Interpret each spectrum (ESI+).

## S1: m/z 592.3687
125.0958 (20, C8H13O+), 135.0786 (11), 143.1048 (12), 171.1012 (19, C9H15O3+), 189.1123 (39, C9H17O4+), 211.0910 (10), 227.1282 (100, C12H19O4+), 245.1385 (48, C12H21O5+), 246.1439 (10), 369.2256 (59, C20H33O6+), 387.2401 (91), 388.2429 (23), 409.2209 (16), 415.2321 (65, C21H35O8+), 416.2384 (14), 437.2126 (10), 539.3215 (43, C29H47O9+ loss of 2 H2O + NH3), 557.3331 (90, C29H49O10+ loss of H2O + NH3), 558.3353 (37), 575.3420 (26, C29H51O11+ loss of NH3), 576.3485 (9), 589.3794 (10)
Call: Ion formula probably C29H54NO11+. Elutes at 5.0 min.

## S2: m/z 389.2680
145.1011 (5, C11H13+), 147.1158 (9, C11H15+), 165.1245 (3), 197.1315 (3), 199.1463 (5), 213.1602 (3), 229.1569 (3), 307.2421 (5, C23H31+ loss of CH6O4), 325.2524 (39, C23H33O+ loss of CH2O2 + H2O), 326.2553 (6), 335.2364 (5, C24H31O+ loss of 3 H2O), 353.2470 (14, C24H33O2+ loss of 2 H2O), 354.2561 (4), 355.2622 (4), 371.2569 (100, C24H35O3+ loss of H2O), 372.2628 (20), 373.2694 (5), 389.2668 (7, C24H37O4+ precursor)
Call: [M+H]+ of C24H36O4; a weak lead is 3,12-Diketocholanic acid, CC(CCC(=O)O)C1CCC2C3CCC4CC(=O)CCC4(C)C3CC(=O)C12C or something close to it. Elutes at 5.0 min.
Chance of each structure for C24H36O4 [M+H]+: 3,12-Diketocholanic acid, CC(CCC(=O)O)C1CCC2C3CCC4CC(=O)CCC4(C)C3CC(=O)C12C 0.32; 7,12-Dioxo-5beta-cholan-24-oic acid, CC(CCC(=O)O)C1CCC2C3C(=O)CC4CCCCC4(C)C3CC(=O)C12C 0.05; other 0.63

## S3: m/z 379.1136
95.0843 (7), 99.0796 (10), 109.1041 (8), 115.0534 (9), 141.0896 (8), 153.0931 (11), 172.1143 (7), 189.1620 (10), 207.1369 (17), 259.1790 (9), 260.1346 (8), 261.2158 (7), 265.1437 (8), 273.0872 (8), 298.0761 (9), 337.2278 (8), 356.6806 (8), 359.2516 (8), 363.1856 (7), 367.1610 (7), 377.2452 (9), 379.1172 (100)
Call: Ion formula probably C20H20NaO6+. This scan alone may not settle the call. Elutes at 5.0 min.

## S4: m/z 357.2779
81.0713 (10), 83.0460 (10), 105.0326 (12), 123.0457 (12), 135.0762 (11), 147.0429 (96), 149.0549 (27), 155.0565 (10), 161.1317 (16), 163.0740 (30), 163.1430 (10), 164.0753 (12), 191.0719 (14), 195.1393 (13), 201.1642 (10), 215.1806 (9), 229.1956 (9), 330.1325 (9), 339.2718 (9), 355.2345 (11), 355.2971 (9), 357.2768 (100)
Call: The ion is C24H37O2+. This scan alone may not settle the call. Elutes at 4.9 min.

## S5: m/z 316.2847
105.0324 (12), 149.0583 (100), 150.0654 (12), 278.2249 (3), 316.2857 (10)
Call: Ion formula probably C18H38NO3+. This scan alone may not settle the call. Elutes at 5.0 min.

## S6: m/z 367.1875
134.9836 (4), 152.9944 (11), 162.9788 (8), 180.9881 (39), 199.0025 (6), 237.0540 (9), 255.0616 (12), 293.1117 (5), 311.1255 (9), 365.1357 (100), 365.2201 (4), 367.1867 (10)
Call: Ion formula probably C16H32O7P+. This scan alone may not settle the call. Some main peaks are unassigned, so the spectrum may be mixed. Elutes at 5.0 min.

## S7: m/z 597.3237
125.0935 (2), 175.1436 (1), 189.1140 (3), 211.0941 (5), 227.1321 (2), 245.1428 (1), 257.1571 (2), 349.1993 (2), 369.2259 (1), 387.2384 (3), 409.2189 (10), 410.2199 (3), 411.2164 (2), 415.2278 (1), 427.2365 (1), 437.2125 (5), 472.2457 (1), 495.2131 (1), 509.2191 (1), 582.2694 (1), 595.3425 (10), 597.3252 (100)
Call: The ion is C29H50NaO11+. This ion alone may not settle the call. Elutes at 5.0 min.

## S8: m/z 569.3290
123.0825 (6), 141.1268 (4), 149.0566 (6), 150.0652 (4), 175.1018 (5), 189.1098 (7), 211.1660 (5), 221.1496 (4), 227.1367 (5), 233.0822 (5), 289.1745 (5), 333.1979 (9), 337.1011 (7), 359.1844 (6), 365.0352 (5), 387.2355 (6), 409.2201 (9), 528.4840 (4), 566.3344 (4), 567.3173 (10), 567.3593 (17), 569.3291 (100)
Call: Ion formula probably C28H50NaO10+. This ion alone may not settle the call. Elutes at 4.9 min.

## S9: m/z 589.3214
125.0954 (12, C8H13O+), 139.0753 (8, C8H11O2+), 153.0908 (8, C9H13O2+), 157.0844 (8), 171.0979 (9), 189.1111 (14, C9H17O4+), 213.1129 (24, C11H17O4+), 227.1269 (86, C12H19O4+), 228.1325 (7), 245.1412 (9), 365.1917 (6), 383.2056 (41, C20H31O7+), 397.2210 (31, C21H33O7+), 401.2150 (100, C20H33O8+), 402.2206 (22), 415.2321 (58, C21H35O8+), 416.2344 (16), 535.2883 (11, C29H43O9+ loss of 3 H2O), 553.3002 (55, C29H45O10+ loss of 2 H2O), 554.3039 (19), 571.3112 (60, C29H47O11+ loss of H2O), 572.3124 (21)
Call: Ion formula probably C29H49O12+. Elutes at 4.9 min.

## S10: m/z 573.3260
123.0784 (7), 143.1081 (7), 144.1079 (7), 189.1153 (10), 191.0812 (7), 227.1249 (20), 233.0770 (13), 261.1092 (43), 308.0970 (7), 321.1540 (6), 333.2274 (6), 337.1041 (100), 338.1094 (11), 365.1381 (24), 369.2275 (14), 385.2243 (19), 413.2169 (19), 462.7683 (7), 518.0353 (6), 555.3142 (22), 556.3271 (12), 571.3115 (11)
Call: Mass differences fit H2O to 555.3142. Formula: undetermined. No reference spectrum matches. Elutes at 4.9 min.

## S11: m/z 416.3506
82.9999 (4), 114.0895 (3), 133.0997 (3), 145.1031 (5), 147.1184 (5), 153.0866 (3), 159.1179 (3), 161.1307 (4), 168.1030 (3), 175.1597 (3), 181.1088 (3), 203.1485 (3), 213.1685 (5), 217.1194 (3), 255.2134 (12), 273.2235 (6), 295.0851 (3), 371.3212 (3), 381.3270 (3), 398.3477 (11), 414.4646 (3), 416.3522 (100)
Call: Ion formula probably C27H46NO2+. Elutes at 4.8 min.

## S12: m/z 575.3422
125.0964 (32, C8H13O+), 126.1001 (11), 171.1007 (29, C9H15O3+), 189.1116 (56, C9H17O4+), 227.1267 (100, C12H19O4+), 228.1303 (17), 245.1375 (36, C12H21O5+), 261.1086 (18), 295.1928 (8), 337.1049 (37), 365.1393 (19), 369.2262 (53, C20H33O6+), 370.2297 (8), 387.2350 (100, C20H35O7+), 388.2390 (24), 397.2254 (12), 415.2304 (46, C21H35O8+), 416.2365 (12), 539.3170 (42), 540.3225 (13), 557.3312 (60, C29H49O10+ loss of H2O), 558.3356 (13)
Call: Ion formula probably C29H51O11+. Elutes at 5.0 min.

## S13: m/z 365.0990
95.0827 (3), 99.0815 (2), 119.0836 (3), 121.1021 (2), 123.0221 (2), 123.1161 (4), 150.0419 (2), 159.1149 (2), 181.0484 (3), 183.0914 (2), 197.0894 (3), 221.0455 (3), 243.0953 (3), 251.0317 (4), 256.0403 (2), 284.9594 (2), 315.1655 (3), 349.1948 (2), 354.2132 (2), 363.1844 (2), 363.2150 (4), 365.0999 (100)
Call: Ion formula probably C19H18NaO6+. Elutes at 5.0 min.

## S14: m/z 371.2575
133.0991 (8), 143.0849 (8, C11H11+), 145.1000 (24, C11H13+), 147.1186 (40), 148.1167 (8), 159.1167 (11, C12H15+), 161.1319 (13, C12H17+), 173.1350 (10), 183.1120 (13), 197.1307 (24), 209.1332 (10, C16H17+), 211.1484 (9, C16H19+), 213.1627 (21, C16H21+), 234.1407 (8), 307.2395 (21), 308.2417 (9), 313.2181 (9), 325.2529 (100, C23H33O+ loss of CH2O2), 326.2558 (8), 335.2406 (17), 353.2441 (40), 371.2575 (98, C24H35O3+ precursor)
Call: The ion is C24H35O3+. This scan alone may not settle the call. Elutes at 5.0 min.

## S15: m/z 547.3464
97.1015 (27, C7H13+), 125.0958 (21, C8H13O+), 143.1069 (27, C8H15O2+), 171.1007 (36, C9H15O3+), 189.1114 (32, C9H17O4+), 217.1410 (23), 227.1273 (29, C12H19O4+), 228.1325 (14), 245.1374 (47, C12H21O5+), 277.1759 (14), 285.2063 (12, C16H29O4+), 337.1050 (100), 338.0995 (18), 359.2432 (43, C19H35O6+), 369.2252 (30, C20H33O6+), 387.2385 (100, C20H35O7+), 388.2432 (40), 511.3292 (38), 529.3373 (48, C28H49O9+ loss of H2O), 530.3378 (27), 545.2818 (17), 545.3364 (21)
Call: Ion formula probably C28H51O10+. Elutes at 4.9 min.

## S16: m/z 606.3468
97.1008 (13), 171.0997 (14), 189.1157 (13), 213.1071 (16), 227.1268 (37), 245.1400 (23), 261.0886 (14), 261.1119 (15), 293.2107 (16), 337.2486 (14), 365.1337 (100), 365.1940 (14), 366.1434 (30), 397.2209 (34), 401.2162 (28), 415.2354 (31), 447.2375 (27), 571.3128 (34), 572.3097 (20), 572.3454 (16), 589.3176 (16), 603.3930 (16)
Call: Ion formula probably C29H52NO12+. This scan alone may not settle the call. Elutes at 4.9 min.

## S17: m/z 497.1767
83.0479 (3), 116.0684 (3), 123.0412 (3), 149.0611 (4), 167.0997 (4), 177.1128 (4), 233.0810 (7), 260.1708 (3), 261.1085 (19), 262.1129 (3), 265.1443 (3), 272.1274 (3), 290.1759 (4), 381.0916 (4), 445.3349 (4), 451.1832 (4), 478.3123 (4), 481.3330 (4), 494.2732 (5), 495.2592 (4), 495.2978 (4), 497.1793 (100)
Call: Ion formula probably C25H30NaO9+. This scan alone may not settle the call. Elutes at 4.9 min.

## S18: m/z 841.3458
131.0868 (3), 135.0793 (3), 167.0849 (5, C13H11+), 195.1197 (3), 221.1319 (5, C17H17+), 279.1736 (8, C20H23O+), 318.1610 (3), 339.1901 (4), 340.1896 (3), 413.2690 (3, C26H37O4+), 421.1974 (4, C24H30NaO5+), 481.2199 (6, C26H34NaO7+), 483.2164 (3), 541.2440 (7, C21H42NaO14+), 601.2640 (4), 661.2742 (5), 721.3015 (9), 722.3036 (5), 781.3259 (27), 782.3298 (10), 838.3857 (4), 841.3489 (100, C38H58NaO19+ precursor)
Call: Ion formula probably C38H58NaO19+. This scan alone may not settle the call. Elutes at 5.0 min.

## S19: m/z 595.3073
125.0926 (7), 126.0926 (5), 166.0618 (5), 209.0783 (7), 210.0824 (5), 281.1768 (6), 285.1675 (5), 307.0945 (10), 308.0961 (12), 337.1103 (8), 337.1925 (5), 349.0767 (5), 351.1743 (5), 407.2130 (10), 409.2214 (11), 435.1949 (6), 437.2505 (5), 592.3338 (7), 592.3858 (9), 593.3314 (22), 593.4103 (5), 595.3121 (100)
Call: Ion formula probably C32H41N4O7+. The selected precursor is its M+2 isotope peak. Elutes at 4.9 min.

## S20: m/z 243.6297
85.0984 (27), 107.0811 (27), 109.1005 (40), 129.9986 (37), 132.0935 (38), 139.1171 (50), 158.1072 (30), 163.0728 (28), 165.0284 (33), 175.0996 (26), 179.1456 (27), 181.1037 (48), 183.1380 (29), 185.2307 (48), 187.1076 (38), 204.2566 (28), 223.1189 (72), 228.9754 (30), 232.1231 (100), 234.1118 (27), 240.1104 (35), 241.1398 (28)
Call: Formula: undetermined. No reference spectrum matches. Elutes at 5.0 min.

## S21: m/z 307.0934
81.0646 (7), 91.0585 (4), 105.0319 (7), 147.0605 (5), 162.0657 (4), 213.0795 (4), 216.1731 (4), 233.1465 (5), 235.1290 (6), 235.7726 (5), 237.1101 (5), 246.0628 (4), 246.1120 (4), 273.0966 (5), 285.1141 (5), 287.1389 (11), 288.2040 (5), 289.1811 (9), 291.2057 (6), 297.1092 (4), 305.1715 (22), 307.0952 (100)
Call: Ion formula probably C17H16NaO4+. This scan alone may not settle the call. Elutes at 4.8 min.

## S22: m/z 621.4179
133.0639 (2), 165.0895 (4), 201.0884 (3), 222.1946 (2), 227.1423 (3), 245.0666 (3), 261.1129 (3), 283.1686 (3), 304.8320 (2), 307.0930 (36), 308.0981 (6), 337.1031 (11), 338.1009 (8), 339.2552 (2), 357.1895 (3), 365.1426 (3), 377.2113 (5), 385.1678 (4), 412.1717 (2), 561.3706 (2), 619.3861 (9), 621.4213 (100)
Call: The ion is C30H62NaO11+. This ion alone may not settle the call. Elutes at 4.9 min.

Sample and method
Species: Homo sapiens
Mass spectrometer: maXis
Material: feces
Data set: Danone fermentation study
Tags: fecal, fermentation, fermented foods
